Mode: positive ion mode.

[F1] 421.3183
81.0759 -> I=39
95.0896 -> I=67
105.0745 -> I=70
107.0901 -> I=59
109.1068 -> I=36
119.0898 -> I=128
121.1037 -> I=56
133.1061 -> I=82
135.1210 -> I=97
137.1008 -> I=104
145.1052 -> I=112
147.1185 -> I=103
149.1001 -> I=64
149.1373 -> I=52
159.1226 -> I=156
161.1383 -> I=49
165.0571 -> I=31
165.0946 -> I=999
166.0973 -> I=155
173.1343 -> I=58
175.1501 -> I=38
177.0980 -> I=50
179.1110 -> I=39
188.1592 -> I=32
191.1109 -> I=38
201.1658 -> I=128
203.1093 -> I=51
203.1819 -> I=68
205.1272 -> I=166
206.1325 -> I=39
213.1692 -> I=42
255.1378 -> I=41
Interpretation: Formula: undetermined. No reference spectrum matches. tR 7.7 min.

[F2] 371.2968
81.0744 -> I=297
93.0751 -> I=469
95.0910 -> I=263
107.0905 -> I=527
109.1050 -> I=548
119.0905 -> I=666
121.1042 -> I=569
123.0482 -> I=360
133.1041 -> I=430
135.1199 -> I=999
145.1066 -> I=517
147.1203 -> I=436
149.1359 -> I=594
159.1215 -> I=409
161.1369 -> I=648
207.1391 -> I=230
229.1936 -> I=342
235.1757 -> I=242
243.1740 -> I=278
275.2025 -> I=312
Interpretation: Tentative composition C25H39O2+. A better scan would help confirm this. tR 7.1 min.

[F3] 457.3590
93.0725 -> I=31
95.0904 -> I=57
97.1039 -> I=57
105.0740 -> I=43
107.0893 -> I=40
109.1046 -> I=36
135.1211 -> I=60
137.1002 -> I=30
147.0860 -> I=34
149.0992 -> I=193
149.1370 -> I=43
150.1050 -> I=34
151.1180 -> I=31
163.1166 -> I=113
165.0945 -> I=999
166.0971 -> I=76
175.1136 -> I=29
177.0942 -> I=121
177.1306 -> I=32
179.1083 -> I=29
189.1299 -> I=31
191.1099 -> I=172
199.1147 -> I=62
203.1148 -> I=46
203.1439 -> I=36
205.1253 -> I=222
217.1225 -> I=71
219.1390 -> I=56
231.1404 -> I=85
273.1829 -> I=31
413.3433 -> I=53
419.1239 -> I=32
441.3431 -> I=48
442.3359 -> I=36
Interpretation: Tentative composition C26H49O6+. A better scan would help confirm this. Much of the strong signal is not assigned to this ion. tR 8.1 min.

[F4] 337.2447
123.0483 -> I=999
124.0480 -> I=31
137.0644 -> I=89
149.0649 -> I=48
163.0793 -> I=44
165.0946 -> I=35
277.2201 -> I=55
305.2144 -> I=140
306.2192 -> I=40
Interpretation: Candidate ion formulas, none certain: C17H37O4S+ (score 0.16, explains 87%). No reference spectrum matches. tR 6.9 min.

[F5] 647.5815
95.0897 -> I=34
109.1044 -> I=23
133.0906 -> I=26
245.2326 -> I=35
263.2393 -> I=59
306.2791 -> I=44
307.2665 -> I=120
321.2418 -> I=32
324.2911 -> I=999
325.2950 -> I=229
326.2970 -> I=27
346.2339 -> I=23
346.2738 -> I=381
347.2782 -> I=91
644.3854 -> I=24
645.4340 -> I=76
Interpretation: Tentative composition C40H75N2O4+. tR 7.3 min.
Assigned peaks: m/z 346.2738 C22H36NO2+ | m/z 324.2911 C20H38NO2+ | m/z 307.2665 C20H35O2+ | m/z 306.2791 C20H36NO+ | m/z 263.2393 C18H31O+

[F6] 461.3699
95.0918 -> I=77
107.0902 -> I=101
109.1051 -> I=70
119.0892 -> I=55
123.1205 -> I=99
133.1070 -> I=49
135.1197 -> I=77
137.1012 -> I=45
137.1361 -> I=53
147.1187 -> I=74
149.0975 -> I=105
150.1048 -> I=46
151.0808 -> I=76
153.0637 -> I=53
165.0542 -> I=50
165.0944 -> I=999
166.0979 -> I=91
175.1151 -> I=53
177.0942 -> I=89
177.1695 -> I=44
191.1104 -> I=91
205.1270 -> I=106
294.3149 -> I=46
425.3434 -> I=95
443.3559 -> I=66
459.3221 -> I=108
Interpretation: Candidate ion formulas, none certain: C26H53O4S+ (score 0.15, explains 60%). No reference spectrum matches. tR 7.5 min.

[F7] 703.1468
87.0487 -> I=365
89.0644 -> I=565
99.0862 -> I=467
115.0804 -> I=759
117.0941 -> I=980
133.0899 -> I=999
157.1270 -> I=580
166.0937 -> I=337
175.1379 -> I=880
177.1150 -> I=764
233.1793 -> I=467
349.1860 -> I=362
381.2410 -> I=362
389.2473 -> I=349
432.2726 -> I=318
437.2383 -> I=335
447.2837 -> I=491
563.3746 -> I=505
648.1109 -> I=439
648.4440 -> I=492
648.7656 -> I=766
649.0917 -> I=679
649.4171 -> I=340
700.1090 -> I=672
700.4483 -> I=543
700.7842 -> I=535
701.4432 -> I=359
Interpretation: Reads as siloxane background ion. A better scan would help confirm this. tR 9.5 min.

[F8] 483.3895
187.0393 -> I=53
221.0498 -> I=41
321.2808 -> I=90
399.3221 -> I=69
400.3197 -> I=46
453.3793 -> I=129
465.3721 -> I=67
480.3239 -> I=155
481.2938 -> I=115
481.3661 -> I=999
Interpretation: Mass differences fit CH2O to 453.3793. Candidate ion formulas, none certain: C32H51O3+ (score 0.11, explains 60%). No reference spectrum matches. tR 8.2 min.

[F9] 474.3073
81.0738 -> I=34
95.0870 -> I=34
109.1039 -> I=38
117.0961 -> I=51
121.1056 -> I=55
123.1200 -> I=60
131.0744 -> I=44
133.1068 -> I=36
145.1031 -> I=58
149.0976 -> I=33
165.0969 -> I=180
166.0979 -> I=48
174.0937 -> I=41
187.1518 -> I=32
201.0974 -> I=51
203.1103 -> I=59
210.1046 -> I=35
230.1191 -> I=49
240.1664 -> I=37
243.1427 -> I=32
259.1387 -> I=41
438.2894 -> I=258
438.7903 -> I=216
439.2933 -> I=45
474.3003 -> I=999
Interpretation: Mass differences fit 2 H2O to 438.2894. Formula: undetermined. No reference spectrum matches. tR 7.1 min.

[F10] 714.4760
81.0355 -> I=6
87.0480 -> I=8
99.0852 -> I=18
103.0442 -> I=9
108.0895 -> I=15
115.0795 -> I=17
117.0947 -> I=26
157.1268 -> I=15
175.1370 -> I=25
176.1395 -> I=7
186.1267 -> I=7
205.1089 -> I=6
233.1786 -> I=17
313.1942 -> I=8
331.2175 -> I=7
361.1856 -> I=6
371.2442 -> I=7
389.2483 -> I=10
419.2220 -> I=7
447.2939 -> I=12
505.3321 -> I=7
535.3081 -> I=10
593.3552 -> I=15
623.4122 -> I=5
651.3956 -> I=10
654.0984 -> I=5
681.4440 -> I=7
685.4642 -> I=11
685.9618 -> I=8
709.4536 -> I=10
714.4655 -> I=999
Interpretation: Mass differences fit C3H9NO2 to 623.4122. Formula: undetermined. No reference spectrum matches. tR 8.4 min.

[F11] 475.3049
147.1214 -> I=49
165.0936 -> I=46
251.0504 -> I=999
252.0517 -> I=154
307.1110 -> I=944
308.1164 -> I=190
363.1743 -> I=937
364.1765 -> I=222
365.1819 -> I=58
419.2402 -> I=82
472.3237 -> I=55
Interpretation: Ion C28H44O4P+, likely [M+H]+ of C28H43O4P; structure open. tR 8.3 min.
Assigned peaks: m/z 419.2402 C24H36O4P+ (C4H8 lost) | m/z 363.1743 C20H28O4P+ | m/z 307.1110 C16H20O4P+
Possible structures for C28H43O4P [M+H]+ (probability): bis(2,4-ditert-butylphenyl) hydrogen phosphate, CC(C)(C)c1ccc(OP(=O)(O)Oc2ccc(C(C)(C)C)cc2C(C)(C)C)c(C(C)(C)C)c1: 0.30 | bis(2,6-ditert-butylphenyl) hydrogen phosphate, CC(C)(C)c1cccc(C(C)(C)C)c1OP(=O)(O)Oc1c(C(C)(C)C)cccc1C(C)(C)C: 0.07 | CC(C)(C)CC(C)(C)c1ccc(OP(=O)(O)Oc2ccc(C(C)(C)CC(C)(C)C)cc2)cc1: 0.04 | bis(3,5-ditert-butylphenyl) hydrogen phosphate, CC(C)(C)c1cc(OP(=O)(O)Oc2cc(C(C)(C)C)cc(C(C)(C)C)c2)cc(C(C)(C)C)c1: 0.03 | something else: 0.56

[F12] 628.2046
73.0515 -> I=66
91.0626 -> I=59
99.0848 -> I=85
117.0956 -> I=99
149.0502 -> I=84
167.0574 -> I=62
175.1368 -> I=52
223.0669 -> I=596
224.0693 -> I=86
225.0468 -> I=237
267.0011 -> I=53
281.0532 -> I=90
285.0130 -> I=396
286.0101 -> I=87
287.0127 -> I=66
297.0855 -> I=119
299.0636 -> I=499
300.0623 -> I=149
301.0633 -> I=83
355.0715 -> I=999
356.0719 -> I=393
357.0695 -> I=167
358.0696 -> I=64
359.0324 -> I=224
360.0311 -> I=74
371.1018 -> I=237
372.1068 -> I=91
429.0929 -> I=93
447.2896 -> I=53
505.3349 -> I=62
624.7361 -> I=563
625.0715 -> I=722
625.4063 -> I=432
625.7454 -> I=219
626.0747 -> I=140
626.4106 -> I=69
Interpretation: Reads as siloxane background ion. tR 9.1 min.

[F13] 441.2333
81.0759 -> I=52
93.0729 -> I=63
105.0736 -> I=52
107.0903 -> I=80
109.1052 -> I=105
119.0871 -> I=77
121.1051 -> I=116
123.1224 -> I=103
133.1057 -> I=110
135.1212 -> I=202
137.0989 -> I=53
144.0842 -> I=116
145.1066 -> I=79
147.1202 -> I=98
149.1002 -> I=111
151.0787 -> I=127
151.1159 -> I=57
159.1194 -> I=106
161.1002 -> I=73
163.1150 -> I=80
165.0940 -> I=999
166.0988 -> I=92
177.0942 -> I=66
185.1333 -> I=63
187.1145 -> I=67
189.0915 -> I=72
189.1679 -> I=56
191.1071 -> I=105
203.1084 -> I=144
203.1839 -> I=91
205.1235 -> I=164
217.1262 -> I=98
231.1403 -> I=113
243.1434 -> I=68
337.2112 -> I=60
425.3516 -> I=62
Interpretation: Candidate ion formulas, none certain: C23H37O6S+ (score 0.14, explains 68%). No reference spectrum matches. tR 7.0 min.

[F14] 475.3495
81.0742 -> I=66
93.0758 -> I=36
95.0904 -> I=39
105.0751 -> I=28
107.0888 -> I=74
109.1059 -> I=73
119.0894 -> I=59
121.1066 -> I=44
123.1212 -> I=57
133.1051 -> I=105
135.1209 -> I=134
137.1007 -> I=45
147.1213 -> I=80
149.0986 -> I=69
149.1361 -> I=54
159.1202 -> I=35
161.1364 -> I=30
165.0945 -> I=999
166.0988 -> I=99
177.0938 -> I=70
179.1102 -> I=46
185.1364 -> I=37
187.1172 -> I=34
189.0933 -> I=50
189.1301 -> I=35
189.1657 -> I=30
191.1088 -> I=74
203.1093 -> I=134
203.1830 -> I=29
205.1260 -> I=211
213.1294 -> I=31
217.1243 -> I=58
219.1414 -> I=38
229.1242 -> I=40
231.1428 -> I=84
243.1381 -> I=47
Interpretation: Candidate ion formulas, none certain: C26H51O5S+ (score 0.11, explains 70%). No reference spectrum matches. tR 7.0 min.

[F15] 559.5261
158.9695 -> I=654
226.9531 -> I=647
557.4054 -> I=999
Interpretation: Reads as inorganic or metal-containing ion. A better scan would help confirm this. tR 11.6 min.

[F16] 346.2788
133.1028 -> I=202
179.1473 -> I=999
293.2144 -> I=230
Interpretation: Tentative composition C22H36NO2+. A better scan would help confirm this. tR 7.3 min.

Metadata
Species: Mus musculus
Acquired on: impact
Treatment: uninfected control
Latitude and longitude as deposited: 32.84 N, 117.26 W
Health: healthy
Method: LC-MS C18 positive ESI, maXis Impact
Extract: 50% methanol
Material: feces
Time: day 10 post-infection
Infection phase: post
Keywords: Chagas, fecal, Trypanosoma cruzi
Repository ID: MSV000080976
